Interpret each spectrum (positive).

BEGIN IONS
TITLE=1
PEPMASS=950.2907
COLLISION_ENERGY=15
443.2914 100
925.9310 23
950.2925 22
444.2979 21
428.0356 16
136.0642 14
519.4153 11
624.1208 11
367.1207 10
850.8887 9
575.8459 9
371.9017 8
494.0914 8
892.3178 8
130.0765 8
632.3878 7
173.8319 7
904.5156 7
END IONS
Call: [M+H]+ of C33H58N7O17P3S; a weak lead is dodecanoyl-CoA, CCCCCCCCCCCC(=O)SCCNC(=O)CCNC(=O)C(O)C(C)(C)COP(=O)(O)OP(=O)(O)OCC1OC(n2cnc3c(N)ncnc32)C(O)C1OP(=O)(O)O or something close to it. Class: Fatty Acyls. Retention 9.7 min.
Ranked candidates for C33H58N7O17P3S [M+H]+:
dodecanoyl-CoA, CCCCCCCCCCCC(=O)SCCNC(=O)CCNC(=O)C(O)C(C)(C)COP(=O)(O)OP(=O)(O)OCC1OC(n2cnc3c(N)ncnc32)C(O)C1OP(=O)(O)O: 0.31
3-methylundecanoyl-CoA, CCCCCCCCC(C)CC(=O)SCCNC(=O)CCNC(=O)C(O)C(C)(C)COP(=O)(O)OP(=O)(O)OCC1OC(n2cnc3c(N)ncnc32)C(O)C1OP(=O)(O)O: 0.13
CC(C)CCCCCCCCC(=O)SCCNC(=O)CCNC(=O)C(O)C(C)(C)COP(=O)(O)OP(=O)(O)OCC1OC(n2cnc3c(N)ncnc32)C(O)C1OP(=O)(O)O: 0.10
CCC(C)CCCCCCCC(=O)SCCNC(=O)CCNC(=O)C(O)C(C)(C)COP(=O)(O)OP(=O)(O)OCC1OC(n2cnc3c(N)ncnc32)C(O)C1OP(=O)(O)O: 0.05
none of these: 0.41

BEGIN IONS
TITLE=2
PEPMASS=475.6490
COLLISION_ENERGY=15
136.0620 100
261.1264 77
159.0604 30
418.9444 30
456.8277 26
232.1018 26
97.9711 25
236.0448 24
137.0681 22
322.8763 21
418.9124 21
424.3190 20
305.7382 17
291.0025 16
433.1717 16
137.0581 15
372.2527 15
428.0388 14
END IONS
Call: Likely multiply charged ion. Another ion of the same compound would help confirm this. Retention 9.7 min.

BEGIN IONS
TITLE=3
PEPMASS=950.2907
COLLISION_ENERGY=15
443.2934 100
950.2856 42 C33H59N7O17P3S+ precursor
444.2964 17
261.1269 14
428.0376 14
136.0607 9
445.2898 6
159.0595 6 C6H11N2OS+
282.0396 6
809.8161 6
902.2623 5
428.0306 5
433.8056 5
306.0646 5
948.4783 4
873.1617 4
482.0515 4
166.0878 4
END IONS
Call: [M+H]+ of C33H58N7O17P3S; a weak lead is dodecanoyl-CoA, CCCCCCCCCCCC(=O)SCCNC(=O)CCNC(=O)C(O)C(C)(C)COP(=O)(O)OP(=O)(O)OCC1OC(n2cnc3c(N)ncnc32)C(O)C1OP(=O)(O)O or something close to it. Class: Fatty Acyls. Retention 9.7 min.
Ranked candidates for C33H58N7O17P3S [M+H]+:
dodecanoyl-CoA, CCCCCCCCCCCC(=O)SCCNC(=O)CCNC(=O)C(O)C(C)(C)COP(=O)(O)OP(=O)(O)OCC1OC(n2cnc3c(N)ncnc32)C(O)C1OP(=O)(O)O: 0.21
CC(C)CCCCCCCCC(=O)SCCNC(=O)CCNC(=O)C(O)C(C)(C)COP(=O)(O)OP(=O)(O)OCC1OC(n2cnc3c(N)ncnc32)C(O)C1OP(=O)(O)O: 0.04
CCCCCC(C)CCCCC(=O)SCCNC(=O)CCNC(=O)C(O)C(C)(C)COP(=O)(O)OP(=O)(O)OCC1OC(n2cnc3c(N)ncnc32)C(O)C1OP(=O)(O)O: 0.03
none of these: 0.72

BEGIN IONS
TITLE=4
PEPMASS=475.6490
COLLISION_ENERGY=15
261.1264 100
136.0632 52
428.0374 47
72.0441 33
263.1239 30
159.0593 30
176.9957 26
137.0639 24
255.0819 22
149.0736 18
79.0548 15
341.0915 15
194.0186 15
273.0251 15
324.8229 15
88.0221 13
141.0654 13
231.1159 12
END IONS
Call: Likely multiply charged ion. Another ion of the same compound would help confirm this. Retention 9.7 min.

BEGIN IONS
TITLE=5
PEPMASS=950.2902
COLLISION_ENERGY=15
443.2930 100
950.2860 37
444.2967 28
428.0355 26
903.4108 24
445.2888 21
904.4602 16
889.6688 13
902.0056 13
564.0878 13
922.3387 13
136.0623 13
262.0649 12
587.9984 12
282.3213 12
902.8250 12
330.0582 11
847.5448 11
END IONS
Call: Ion C33H59N7O17P3S+, likely [M+H]+ of C33H58N7O17P3S; structure open. Retention 9.7 min.

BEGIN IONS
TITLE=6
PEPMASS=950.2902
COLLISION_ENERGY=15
443.2929 100
950.2961 21 C33H59N7O17P3S+ precursor
261.1272 16
444.2971 13
428.0353 11
950.2772 10 C33H59N7O17P3S+ precursor
136.0609 10
341.2329 7
330.0614 6
933.9006 6
902.7926 6
159.0598 5 C6H11N2OS+
445.3017 5
262.1313 5
445.2827 4
429.0355 4
341.2211 4
625.7076 4
END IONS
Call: [M+H]+ of C33H58N7O17P3S; a weak lead is dodecanoyl-CoA, CCCCCCCCCCCC(=O)SCCNC(=O)CCNC(=O)C(O)C(C)(C)COP(=O)(O)OP(=O)(O)OCC1OC(n2cnc3c(N)ncnc32)C(O)C1OP(=O)(O)O or something close to it. Class: Fatty Acyls. Retention 9.7 min.
Ranked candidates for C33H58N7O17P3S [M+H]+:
dodecanoyl-CoA, CCCCCCCCCCCC(=O)SCCNC(=O)CCNC(=O)C(O)C(C)(C)COP(=O)(O)OP(=O)(O)OCC1OC(n2cnc3c(N)ncnc32)C(O)C1OP(=O)(O)O: 0.21
CC(C)CCCCCCCCC(=O)SCCNC(=O)CCNC(=O)C(O)C(C)(C)COP(=O)(O)OP(=O)(O)OCC1OC(n2cnc3c(N)ncnc32)C(O)C1OP(=O)(O)O: 0.04
CCCCCC(C)CCCCC(=O)SCCNC(=O)CCNC(=O)C(O)C(C)(C)COP(=O)(O)OP(=O)(O)OCC1OC(n2cnc3c(N)ncnc32)C(O)C1OP(=O)(O)O: 0.03
none of these: 0.72

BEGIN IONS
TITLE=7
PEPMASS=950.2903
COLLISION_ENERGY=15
443.2940 100
950.2858 33 C33H59N7O17P3S+ precursor
791.7564 28
444.2950 27
864.7604 19
428.0385 18
434.4499 16 C28H56N3+
747.6379 14
943.3890 13
797.1474 13
544.1567 13
787.1182 12
907.7330 11
947.9786 11
847.1503 11
941.1147 10
680.9252 10
950.3035 10
END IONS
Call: Ion C33H59N7O17P3S+, likely [M+H]+ of C33H58N7O17P3S; structure open. Retention 9.8 min.
Ranked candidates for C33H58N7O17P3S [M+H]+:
dodecanoyl-CoA, CCCCCCCCCCCC(=O)SCCNC(=O)CCNC(=O)C(O)C(C)(C)COP(=O)(O)OP(=O)(O)OCC1OC(n2cnc3c(N)ncnc32)C(O)C1OP(=O)(O)O: 0.29
3-methylundecanoyl-CoA, CCCCCCCCC(C)CC(=O)SCCNC(=O)CCNC(=O)C(O)C(C)(C)COP(=O)(O)OP(=O)(O)OCC1OC(n2cnc3c(N)ncnc32)C(O)C1OP(=O)(O)O: 0.13
CC(C)CCCCCCCCC(=O)SCCNC(=O)CCNC(=O)C(O)C(C)(C)COP(=O)(O)OP(=O)(O)OCC1OC(n2cnc3c(N)ncnc32)C(O)C1OP(=O)(O)O: 0.10
CCC(C)CCCCCCCC(=O)SCCNC(=O)CCNC(=O)C(O)C(C)(C)COP(=O)(O)OP(=O)(O)OCC1OC(n2cnc3c(N)ncnc32)C(O)C1OP(=O)(O)O: 0.05
none of these: 0.43

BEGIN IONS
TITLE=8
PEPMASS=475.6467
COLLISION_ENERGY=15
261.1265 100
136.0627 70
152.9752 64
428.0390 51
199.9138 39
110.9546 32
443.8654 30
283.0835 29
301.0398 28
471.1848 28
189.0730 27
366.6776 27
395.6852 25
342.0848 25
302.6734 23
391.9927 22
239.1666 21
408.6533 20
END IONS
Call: Likely multiply charged ion. Another ion of the same compound would help confirm this. Retention 9.8 min.

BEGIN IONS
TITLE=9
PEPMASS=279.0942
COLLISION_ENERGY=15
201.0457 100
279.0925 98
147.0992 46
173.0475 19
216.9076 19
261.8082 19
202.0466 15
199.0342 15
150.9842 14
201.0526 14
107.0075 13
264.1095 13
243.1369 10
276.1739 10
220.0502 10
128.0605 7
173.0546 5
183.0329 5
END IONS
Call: [M+H]+ of C18H15OP, probably Triphenylphosphine oxide, O=P(c1ccccc1)(c1ccccc1)c1ccccc1. Some main peaks are unassigned, so the spectrum may be mixed. Retention 9.8 min.

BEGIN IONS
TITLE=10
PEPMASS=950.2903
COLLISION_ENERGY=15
443.2931 100
444.2975 43
950.2866 39 C33H59N7O17P3S+ precursor
428.0370 17
136.0629 14
886.2195 10 C32H51N5O16P3S+
159.0592 9 C6H11N2OS+
341.2256 8
730.5237 8
432.8773 6
801.2645 5
343.2183 5
336.1723 4
445.3053 4
942.8649 4
293.0450 4
502.9911 4
724.1960 3
END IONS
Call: [M+H]+ of C33H58N7O17P3S; a weak lead is dodecanoyl-CoA, CCCCCCCCCCCC(=O)SCCNC(=O)CCNC(=O)C(O)C(C)(C)COP(=O)(O)OP(=O)(O)OCC1OC(n2cnc3c(N)ncnc32)C(O)C1OP(=O)(O)O or something close to it. Class: Fatty Acyls. Retention 9.8 min.
Ranked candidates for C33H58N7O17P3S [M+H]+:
dodecanoyl-CoA, CCCCCCCCCCCC(=O)SCCNC(=O)CCNC(=O)C(O)C(C)(C)COP(=O)(O)OP(=O)(O)OCC1OC(n2cnc3c(N)ncnc32)C(O)C1OP(=O)(O)O: 0.21
CC(C)CCCCCCCCC(=O)SCCNC(=O)CCNC(=O)C(O)C(C)(C)COP(=O)(O)OP(=O)(O)OCC1OC(n2cnc3c(N)ncnc32)C(O)C1OP(=O)(O)O: 0.04
CCCCCC(C)CCCCC(=O)SCCNC(=O)CCNC(=O)C(O)C(C)(C)COP(=O)(O)OP(=O)(O)OCC1OC(n2cnc3c(N)ncnc32)C(O)C1OP(=O)(O)O: 0.03
none of these: 0.72

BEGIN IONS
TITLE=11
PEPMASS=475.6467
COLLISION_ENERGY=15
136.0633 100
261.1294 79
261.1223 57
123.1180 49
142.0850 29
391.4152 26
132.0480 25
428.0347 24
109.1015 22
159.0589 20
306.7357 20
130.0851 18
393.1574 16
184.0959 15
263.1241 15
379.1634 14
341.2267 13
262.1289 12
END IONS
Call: No confident formula. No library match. Retention 9.8 min.

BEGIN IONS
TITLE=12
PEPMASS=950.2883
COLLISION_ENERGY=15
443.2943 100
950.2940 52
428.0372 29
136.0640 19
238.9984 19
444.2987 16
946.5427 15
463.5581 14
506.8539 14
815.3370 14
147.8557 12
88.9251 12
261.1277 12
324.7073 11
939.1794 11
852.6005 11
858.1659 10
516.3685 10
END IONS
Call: Ion C33H59N7O17P3S+, likely [M+H]+ of C33H58N7O17P3S; structure open. Class: Fatty Acyls. Retention 9.8 min.
Ranked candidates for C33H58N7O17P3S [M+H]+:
dodecanoyl-CoA, CCCCCCCCCCCC(=O)SCCNC(=O)CCNC(=O)C(O)C(C)(C)COP(=O)(O)OP(=O)(O)OCC1OC(n2cnc3c(N)ncnc32)C(O)C1OP(=O)(O)O: 0.29
3-methylundecanoyl-CoA, CCCCCCCCC(C)CC(=O)SCCNC(=O)CCNC(=O)C(O)C(C)(C)COP(=O)(O)OP(=O)(O)OCC1OC(n2cnc3c(N)ncnc32)C(O)C1OP(=O)(O)O: 0.14
CCCCCC(C)CCCCC(=O)SCCNC(=O)CCNC(=O)C(O)C(C)(C)COP(=O)(O)OP(=O)(O)OCC1OC(n2cnc3c(N)ncnc32)C(O)C1OP(=O)(O)O: 0.10
CC(C)CCCCCCCCC(=O)SCCNC(=O)CCNC(=O)C(O)C(C)(C)COP(=O)(O)OP(=O)(O)OCC1OC(n2cnc3c(N)ncnc32)C(O)C1OP(=O)(O)O: 0.10
none of these: 0.37

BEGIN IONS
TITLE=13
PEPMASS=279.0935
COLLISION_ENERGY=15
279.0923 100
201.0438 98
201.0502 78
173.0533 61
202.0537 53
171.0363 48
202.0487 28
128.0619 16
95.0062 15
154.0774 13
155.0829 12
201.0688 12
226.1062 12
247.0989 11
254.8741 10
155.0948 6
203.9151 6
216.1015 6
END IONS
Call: Composition C18H16OP+; not identified further. This scan alone may not settle the call. Retention 9.8 min.

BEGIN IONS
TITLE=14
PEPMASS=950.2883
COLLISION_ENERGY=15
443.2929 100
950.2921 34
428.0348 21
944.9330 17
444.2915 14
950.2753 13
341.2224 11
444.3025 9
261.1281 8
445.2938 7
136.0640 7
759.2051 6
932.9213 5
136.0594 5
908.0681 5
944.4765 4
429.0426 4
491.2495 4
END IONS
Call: [M+H]+ of C33H58N7O17P3S; a weak lead is dodecanoyl-CoA, CCCCCCCCCCCC(=O)SCCNC(=O)CCNC(=O)C(O)C(C)(C)COP(=O)(O)OP(=O)(O)OCC1OC(n2cnc3c(N)ncnc32)C(O)C1OP(=O)(O)O or something close to it. Class: Fatty Acyls. Retention 9.8 min.
Ranked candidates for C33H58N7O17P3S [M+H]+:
dodecanoyl-CoA, CCCCCCCCCCCC(=O)SCCNC(=O)CCNC(=O)C(O)C(C)(C)COP(=O)(O)OP(=O)(O)OCC1OC(n2cnc3c(N)ncnc32)C(O)C1OP(=O)(O)O: 0.21
CC(C)CCCCCCCCC(=O)SCCNC(=O)CCNC(=O)C(O)C(C)(C)COP(=O)(O)OP(=O)(O)OCC1OC(n2cnc3c(N)ncnc32)C(O)C1OP(=O)(O)O: 0.04
CCCCCC(C)CCCCC(=O)SCCNC(=O)CCNC(=O)C(O)C(C)(C)COP(=O)(O)OP(=O)(O)OCC1OC(n2cnc3c(N)ncnc32)C(O)C1OP(=O)(O)O: 0.03
none of these: 0.72

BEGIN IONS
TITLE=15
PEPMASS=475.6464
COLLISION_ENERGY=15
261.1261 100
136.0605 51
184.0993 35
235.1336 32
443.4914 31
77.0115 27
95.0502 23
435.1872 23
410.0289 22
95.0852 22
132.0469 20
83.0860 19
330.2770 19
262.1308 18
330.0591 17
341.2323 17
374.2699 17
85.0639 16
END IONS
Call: No confident formula. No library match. Retention 9.8 min.

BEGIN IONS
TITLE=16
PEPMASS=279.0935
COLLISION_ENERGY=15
201.0460 100 C12H10OP+
279.0929 27 C18H16OP+ precursor
173.0509 21
202.0550 13
202.0488 11
154.0774 10
96.0092 6
130.0643 6
203.0764 6
221.1905 6
171.0392 4
220.0131 4
170.0286 4
153.0673 4
116.0630 3
202.9367 2
245.2247 2
END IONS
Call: [M+H]+ of C18H15OP; best candidate, uncertain: Triphenylphosphine oxide, O=P(c1ccccc1)(c1ccccc1)c1ccccc1. Class: Benzene and substituted derivatives. Retention 9.8 min.
Ranked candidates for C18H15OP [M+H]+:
Triphenylphosphine oxide, O=P(c1ccccc1)(c1ccccc1)c1ccccc1: 0.69
none of these: 0.31

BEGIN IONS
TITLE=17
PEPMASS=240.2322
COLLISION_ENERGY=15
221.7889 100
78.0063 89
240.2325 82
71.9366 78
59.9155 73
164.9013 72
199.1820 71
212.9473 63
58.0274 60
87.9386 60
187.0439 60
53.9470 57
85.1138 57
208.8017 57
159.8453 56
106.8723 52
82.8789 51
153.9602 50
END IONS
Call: Composition C15H30NO+; not identified further. May be an in-source fragment. Some main peaks are unassigned, so the spectrum may be mixed. Retention 9.8 min.

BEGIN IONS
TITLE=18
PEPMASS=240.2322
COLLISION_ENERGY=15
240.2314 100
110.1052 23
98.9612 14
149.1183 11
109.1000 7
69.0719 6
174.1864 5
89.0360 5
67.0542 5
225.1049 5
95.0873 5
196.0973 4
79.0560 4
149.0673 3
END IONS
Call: Composition C15H30NO+; not identified further. This scan alone may not settle the call. Retention 9.8 min.

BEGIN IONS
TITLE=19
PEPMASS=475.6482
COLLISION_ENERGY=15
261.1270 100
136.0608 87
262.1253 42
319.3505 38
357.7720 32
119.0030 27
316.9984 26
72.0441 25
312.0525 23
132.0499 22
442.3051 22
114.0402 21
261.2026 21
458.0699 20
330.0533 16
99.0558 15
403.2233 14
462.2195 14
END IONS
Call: No confident formula. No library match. Retention 9.8 min.

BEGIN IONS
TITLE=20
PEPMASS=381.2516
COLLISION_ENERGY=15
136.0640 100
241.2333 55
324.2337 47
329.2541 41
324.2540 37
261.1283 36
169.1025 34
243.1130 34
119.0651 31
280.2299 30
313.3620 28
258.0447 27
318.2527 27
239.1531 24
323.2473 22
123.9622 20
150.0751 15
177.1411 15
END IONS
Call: Composition C19H38KN2O3+; not identified further. Another ion of the same compound would help confirm this. Retention 9.9 min.

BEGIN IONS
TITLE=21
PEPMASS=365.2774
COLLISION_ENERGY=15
307.2723 100
365.2780 57 C19H38N2NaO3+ precursor
240.2332 52 C15H30NO+
262.2135 43
263.2172 12
307.7830 11
308.2779 11
346.1380 11
301.0649 9
188.0736 9
308.2327 9
123.0667 8
215.1806 8 C16H23+
194.1164 8
209.1246 7 C9H18N2NaO2+
308.2879 7
140.0524 7
304.2230 7 C17H31NNaO2+
END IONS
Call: Likely Lauramidopropyl betaine, CCCCCCCCCCCC(=O)NCCC[N+](C)(C)CC(=O)[O-] or a close isomer (C19H38N2O3, [M+Na]+). Class: Carboxylic acids and derivatives. Retention 9.9 min.
Ranked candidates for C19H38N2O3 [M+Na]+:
Lauramidopropyl betaine, CCCCCCCCCCCC(=O)NCCC[N+](C)(C)CC(=O)[O-]: 0.89
none of these: 0.11

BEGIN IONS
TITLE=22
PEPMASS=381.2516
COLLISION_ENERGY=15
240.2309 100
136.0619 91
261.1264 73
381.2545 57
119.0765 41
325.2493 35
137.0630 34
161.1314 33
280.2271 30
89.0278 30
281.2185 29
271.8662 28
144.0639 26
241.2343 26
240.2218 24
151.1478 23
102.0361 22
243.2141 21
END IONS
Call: Composition C19H38KN2O3+; not identified further. Another ion of the same compound would help confirm this. Retention 9.9 min.

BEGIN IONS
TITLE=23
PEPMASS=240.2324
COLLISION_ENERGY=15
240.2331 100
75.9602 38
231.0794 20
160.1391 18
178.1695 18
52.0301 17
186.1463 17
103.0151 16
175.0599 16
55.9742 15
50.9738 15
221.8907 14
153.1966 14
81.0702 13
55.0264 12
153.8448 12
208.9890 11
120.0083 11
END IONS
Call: Composition C15H30NO+; not identified further. May be an in-source fragment. Some main peaks are unassigned, so the spectrum may be mixed. Retention 9.9 min.

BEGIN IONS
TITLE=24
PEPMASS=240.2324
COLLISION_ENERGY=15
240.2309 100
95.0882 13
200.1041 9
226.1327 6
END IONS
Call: Composition C15H30NO+; not identified further. May be an in-source fragment. Retention 9.9 min.

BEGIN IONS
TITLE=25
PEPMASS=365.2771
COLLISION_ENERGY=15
307.2743 100
365.2776 91 C19H38N2NaO3+ precursor
240.2344 64
262.2137 43
240.2290 27 C15H30NO+
308.2721 24
241.2326 17
108.8575 15
233.1372 13
291.2350 10
289.2281 8
278.2208 8
270.2410 6 C16H32NO2+
263.2197 5
177.1248 5
282.2816 5
321.1878 5
206.1500 4 C11H21NNaO+
END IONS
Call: Likely Lauramidopropyl betaine, CCCCCCCCCCCC(=O)NCCC[N+](C)(C)CC(=O)[O-] or a close isomer (C19H38N2O3, [M+Na]+). Class: Carboxylic acids and derivatives. Retention 9.9 min.
Ranked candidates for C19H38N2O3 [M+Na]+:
Lauramidopropyl betaine, CCCCCCCCCCCC(=O)NCCC[N+](C)(C)CC(=O)[O-]: 0.89
none of these: 0.11

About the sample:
Mass spectrometer: Waters SYNAPT G2-S
